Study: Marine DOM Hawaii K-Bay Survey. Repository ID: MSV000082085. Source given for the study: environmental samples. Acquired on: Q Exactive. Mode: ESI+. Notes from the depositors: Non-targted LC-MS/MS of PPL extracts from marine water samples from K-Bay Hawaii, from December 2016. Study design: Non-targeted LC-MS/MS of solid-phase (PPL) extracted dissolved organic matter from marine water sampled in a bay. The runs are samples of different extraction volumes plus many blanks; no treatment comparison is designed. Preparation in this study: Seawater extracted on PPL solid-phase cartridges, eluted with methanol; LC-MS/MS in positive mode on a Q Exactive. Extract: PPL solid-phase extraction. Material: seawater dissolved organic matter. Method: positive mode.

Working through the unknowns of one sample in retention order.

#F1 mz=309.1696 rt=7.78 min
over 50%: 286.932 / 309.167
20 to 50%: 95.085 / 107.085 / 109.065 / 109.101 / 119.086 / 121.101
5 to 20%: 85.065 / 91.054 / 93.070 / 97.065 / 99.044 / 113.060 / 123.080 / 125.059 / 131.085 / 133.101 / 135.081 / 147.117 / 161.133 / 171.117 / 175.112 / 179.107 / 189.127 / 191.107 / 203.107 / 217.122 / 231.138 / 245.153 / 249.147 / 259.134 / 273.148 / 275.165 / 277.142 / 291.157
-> Low-mass fragments fit 121.101 C9H13+, 119.086 C9H11+, 95.085 C7H11+.

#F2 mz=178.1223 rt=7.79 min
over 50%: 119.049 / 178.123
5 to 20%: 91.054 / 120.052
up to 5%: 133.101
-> Low-mass fragments fit 133.101 C10H13+, 91.054 C7H7+. Commonly read as 91.054 (benzyl or tropylium), though other structures fit.

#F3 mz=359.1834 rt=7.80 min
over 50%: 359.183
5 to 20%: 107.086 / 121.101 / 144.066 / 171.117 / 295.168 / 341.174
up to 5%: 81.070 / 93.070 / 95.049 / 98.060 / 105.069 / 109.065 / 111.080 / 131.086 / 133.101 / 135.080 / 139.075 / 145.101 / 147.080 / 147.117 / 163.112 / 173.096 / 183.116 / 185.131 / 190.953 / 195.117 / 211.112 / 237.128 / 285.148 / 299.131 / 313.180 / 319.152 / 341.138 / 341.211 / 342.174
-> Low-mass fragments fit 171.117 C13H15+, 144.066 C6H10NO3+, 121.101 C9H13+.

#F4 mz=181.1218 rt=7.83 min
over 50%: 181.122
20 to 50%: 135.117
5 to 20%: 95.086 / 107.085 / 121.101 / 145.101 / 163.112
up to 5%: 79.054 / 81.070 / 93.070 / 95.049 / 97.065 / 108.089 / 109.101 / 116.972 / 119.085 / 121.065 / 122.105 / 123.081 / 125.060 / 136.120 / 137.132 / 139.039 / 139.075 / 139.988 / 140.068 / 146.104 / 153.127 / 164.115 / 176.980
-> Low-mass fragments fit 135.117 C10H15+, 121.101 C9H13+, 107.085 C8H11+.

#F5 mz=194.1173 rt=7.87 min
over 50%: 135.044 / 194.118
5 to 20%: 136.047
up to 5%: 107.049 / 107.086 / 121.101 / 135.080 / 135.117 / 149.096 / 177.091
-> Low-mass fragments fit 121.101 C9H13+.

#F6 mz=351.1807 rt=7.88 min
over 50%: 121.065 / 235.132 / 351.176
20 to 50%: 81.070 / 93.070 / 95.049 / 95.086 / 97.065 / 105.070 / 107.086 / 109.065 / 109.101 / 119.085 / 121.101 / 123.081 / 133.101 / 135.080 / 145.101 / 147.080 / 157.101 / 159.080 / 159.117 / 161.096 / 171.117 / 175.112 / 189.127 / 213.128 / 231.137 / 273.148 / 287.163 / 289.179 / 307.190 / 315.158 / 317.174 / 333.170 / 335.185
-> Low-mass fragments fit 145.101 C11H13+, 107.086 C8H11+, 93.070 C7H9+.

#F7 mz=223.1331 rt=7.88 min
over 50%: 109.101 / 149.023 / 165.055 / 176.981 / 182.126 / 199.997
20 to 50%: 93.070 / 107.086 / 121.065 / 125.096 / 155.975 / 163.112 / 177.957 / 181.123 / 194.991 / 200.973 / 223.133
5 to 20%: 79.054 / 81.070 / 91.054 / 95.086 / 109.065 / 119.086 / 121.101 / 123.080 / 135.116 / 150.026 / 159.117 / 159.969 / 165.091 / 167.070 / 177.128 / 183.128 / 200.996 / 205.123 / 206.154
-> Low-mass fragments fit 109.101 C8H13+, 107.086 C8H11+, 93.070 C7H9+.

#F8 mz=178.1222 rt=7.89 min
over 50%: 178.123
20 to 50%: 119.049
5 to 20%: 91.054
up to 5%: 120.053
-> Low-mass fragments fit 91.054 C7H7+. Commonly read as 91.054 (benzyl or tropylium), though other structures fit.

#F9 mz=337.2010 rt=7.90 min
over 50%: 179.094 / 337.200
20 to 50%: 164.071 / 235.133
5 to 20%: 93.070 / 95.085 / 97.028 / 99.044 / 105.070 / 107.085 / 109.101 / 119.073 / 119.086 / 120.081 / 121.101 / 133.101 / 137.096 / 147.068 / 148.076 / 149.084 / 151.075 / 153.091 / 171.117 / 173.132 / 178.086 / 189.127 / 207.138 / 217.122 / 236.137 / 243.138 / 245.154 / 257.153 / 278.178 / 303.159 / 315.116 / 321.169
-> Low-mass fragments fit 133.101 C10H13+, 120.081 C8H10N+, 109.101 C8H13+.

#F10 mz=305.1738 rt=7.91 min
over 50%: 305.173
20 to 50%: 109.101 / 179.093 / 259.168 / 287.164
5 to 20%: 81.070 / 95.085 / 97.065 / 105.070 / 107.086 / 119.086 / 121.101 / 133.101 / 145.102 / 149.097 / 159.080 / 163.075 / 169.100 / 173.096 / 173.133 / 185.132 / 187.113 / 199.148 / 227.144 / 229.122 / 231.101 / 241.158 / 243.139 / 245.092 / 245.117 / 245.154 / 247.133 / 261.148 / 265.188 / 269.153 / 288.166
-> Low-mass fragments fit 109.101 C8H13+, 107.086 C8H11+, 95.085 C7H11+.

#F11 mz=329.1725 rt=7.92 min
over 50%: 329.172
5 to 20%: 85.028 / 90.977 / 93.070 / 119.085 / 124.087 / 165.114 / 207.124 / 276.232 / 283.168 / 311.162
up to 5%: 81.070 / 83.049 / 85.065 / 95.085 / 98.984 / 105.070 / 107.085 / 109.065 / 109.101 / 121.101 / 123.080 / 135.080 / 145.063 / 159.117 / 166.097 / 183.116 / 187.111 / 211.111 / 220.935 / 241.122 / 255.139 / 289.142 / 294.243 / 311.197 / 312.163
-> Low-mass fragments fit 119.085 C9H11+, 93.070 C7H9+, 85.028 C4H5O2+.

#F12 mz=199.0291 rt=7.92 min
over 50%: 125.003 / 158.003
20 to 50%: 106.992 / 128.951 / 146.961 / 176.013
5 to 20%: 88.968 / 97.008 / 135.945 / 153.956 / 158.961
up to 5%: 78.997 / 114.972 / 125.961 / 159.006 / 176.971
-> Reads as iron adduct ion (FeC7H13NO2+). A better scan would help confirm this.

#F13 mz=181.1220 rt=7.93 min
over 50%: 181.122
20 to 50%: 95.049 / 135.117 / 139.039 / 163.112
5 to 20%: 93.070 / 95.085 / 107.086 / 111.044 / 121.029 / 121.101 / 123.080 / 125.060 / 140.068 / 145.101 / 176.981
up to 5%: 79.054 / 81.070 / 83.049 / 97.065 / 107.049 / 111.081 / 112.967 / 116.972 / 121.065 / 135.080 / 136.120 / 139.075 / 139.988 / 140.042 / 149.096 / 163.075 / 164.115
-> Low-mass fragments fit 135.117 C10H15+, 121.101 C9H13+, 107.086 C8H11+.

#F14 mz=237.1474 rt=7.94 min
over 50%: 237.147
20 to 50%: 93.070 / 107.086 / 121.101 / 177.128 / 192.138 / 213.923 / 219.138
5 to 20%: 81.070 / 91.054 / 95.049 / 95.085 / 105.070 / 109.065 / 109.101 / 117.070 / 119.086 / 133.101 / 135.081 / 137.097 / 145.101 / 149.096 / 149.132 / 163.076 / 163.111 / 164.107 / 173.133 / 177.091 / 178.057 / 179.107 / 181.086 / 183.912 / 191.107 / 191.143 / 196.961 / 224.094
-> Low-mass fragments fit 121.101 C9H13+, 107.086 C8H11+, 93.070 C7H9+.

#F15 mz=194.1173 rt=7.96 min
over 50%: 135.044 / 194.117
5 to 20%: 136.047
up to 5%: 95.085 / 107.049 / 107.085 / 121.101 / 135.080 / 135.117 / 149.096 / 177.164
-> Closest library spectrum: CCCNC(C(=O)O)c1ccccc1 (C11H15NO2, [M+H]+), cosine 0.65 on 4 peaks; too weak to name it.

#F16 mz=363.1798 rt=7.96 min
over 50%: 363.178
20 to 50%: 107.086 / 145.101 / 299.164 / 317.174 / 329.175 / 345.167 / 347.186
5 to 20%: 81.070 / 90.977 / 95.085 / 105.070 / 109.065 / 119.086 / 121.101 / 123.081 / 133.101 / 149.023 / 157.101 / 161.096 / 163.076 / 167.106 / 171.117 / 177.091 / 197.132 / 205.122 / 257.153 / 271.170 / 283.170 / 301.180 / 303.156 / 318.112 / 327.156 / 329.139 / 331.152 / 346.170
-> Low-mass fragments fit 145.101 C11H13+, 119.086 C9H11+, 107.086 C8H11+.
